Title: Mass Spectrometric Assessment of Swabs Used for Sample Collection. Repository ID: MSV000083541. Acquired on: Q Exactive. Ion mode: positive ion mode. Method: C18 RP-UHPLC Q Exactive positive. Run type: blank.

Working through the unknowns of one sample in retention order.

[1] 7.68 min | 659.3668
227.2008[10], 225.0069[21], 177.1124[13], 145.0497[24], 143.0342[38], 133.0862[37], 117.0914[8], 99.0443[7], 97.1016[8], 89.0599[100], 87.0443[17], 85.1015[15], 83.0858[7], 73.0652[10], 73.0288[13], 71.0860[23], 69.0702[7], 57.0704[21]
Low-mass fragments fit 145.0497 C6H9O4+, 143.0342 C6H7O4+, 117.0914 C6H13O2+, 99.0443 C5H7O2+, 97.1016 C7H13+, 89.0599 C4H9O2+, 87.0443 C4H7O2+, 85.1015 C6H13+, 83.0858 C6H11+, 73.0652 C4H9O+, 73.0288 C3H5O2+, 71.0860 C5H11+, 69.0702 C5H9+, 57.0704 C4H9+. Often a marker: 89.0599 (polyethylene glycol unit); isomers are possible. Candidate ion formulas, none certain: C32H56N2O10P+, score 0.14. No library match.

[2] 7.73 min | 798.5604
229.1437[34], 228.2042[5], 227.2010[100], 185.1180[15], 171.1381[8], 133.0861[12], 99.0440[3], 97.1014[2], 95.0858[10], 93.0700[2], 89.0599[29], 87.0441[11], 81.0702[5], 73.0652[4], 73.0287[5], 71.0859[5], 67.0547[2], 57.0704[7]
Ion C40H80NO14+, likely [M+NH4]+ of C40H76O14; structure open.
Possible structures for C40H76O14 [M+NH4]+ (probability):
- 0.15 CCCCCCCCCCCC(=O)OCCOCCOCCOCCOCCOCCOCCOCCOCCOC(=O)CCCCCCCCC(=O)O (in silico)
- 0.85 none of these
Peak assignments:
- 57.0704 C4H9+
- 71.0859 C5H11+
- 73.0287 C3H5O2+
- 73.0652 C4H9O+
- 81.0702 C6H9+
- 87.0441 C4H7O2+
- 89.0599 C4H9O2+
- 95.0858 C7H11+
- 171.1381 C10H19O2+
- 185.1180 C10H17O3+
- 227.2010 C14H27O2+
- 229.1437 C12H21O4+

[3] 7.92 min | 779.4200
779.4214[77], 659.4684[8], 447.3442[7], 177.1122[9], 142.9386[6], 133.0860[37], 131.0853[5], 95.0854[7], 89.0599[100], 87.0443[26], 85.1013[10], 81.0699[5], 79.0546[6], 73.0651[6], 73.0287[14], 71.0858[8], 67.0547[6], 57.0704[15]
Low-mass fragments fit 95.0854 C7H11+, 89.0599 C4H9O2+, 87.0443 C4H7O2+, 85.1013 C6H13+, 79.0546 C6H7+, 73.0651 C4H9O+, 73.0287 C3H5O2+, 71.0858 C5H11+, 67.0547 C5H7+, 57.0704 C4H9+. Often a marker: 89.0599 (polyethylene glycol unit); isomers are possible. No confident formula. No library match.

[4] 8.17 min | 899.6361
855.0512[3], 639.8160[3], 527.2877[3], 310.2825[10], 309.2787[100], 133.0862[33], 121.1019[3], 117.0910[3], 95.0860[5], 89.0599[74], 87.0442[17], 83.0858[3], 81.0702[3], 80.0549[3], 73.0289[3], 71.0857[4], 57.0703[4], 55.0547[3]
Low-mass fragments fit 95.0860 C7H11+, 89.0599 C4H9O2+, 87.0442 C4H7O2+. Often a marker: 89.0599 (polyethylene glycol unit); isomers are possible. No confident formula. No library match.

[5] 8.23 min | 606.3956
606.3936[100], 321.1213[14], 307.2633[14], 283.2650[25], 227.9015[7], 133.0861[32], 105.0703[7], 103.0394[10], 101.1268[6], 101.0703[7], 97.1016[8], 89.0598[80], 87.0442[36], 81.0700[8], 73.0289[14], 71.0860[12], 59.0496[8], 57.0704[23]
Low-mass fragments fit 105.0703 C8H9+, 103.0394 C4H7O3+, 97.1016 C7H13+, 89.0598 C4H9O2+, 87.0442 C4H7O2+, 81.0700 C6H9+, 73.0289 C3H5O2+, 71.0860 C5H11+, 59.0496 C3H7O+, 57.0704 C4H9+. Often a marker: 89.0598 (polyethylene glycol unit); isomers are possible. No confident formula. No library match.

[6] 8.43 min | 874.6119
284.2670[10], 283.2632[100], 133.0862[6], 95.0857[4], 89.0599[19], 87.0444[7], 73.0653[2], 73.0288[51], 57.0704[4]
Low-mass fragments fit 89.0599 C4H9O2+, 87.0444 C4H7O2+, 73.0288 C3H5O2+. Often a marker: 89.0599 (polyethylene glycol unit); isomers are possible. No confident formula. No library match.

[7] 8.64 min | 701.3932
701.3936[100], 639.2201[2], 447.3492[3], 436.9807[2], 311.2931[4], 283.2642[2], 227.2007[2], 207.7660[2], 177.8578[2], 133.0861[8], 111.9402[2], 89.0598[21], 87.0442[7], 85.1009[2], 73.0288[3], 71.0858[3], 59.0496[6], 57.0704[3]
[M+Na]+ of C30H62O16, probably HO-PEG15-OH, OCCOCCOCCOCCOCCOCCOCCOCCOCCOCCOCCOCCOCCOCCOCCO. Likely class: Organooxygen compounds. Another ion of the same compound would help confirm this.
Peak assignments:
- 57.0704 C4H9+
- 59.0496 C3H7O+
- 71.0858 C5H11+
- 73.0288 C3H5O2+
- 85.1009 C6H13+
- 87.0442 C4H7O2+
- 89.0598 C4H9O2+ (piece *CCOCCO)
- 227.2007 C14H27O2+
- 283.2642 C18H35O2+
- 447.3492 C28H47O4+
- 701.3936 C30H62NaO16+ precursor

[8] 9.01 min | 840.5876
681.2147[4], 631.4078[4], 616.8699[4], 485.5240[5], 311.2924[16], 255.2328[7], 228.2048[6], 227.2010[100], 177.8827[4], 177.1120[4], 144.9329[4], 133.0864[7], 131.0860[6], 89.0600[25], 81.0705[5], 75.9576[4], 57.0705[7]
Low-mass fragments fit 131.0860 C10H11+, 89.0600 C4H9O2+, 57.0705 C4H9+. Often a marker: 89.0600 (polyethylene glycol unit); isomers are possible. No confident formula. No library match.

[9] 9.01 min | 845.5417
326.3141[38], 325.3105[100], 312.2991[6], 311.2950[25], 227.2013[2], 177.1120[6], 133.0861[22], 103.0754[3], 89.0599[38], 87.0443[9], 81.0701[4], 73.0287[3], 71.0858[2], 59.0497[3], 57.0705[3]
Low-mass fragments fit 89.0599 C4H9O2+, 87.0443 C4H7O2+. Often a marker: 89.0599 (polyethylene glycol unit); isomers are possible. No confident formula. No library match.
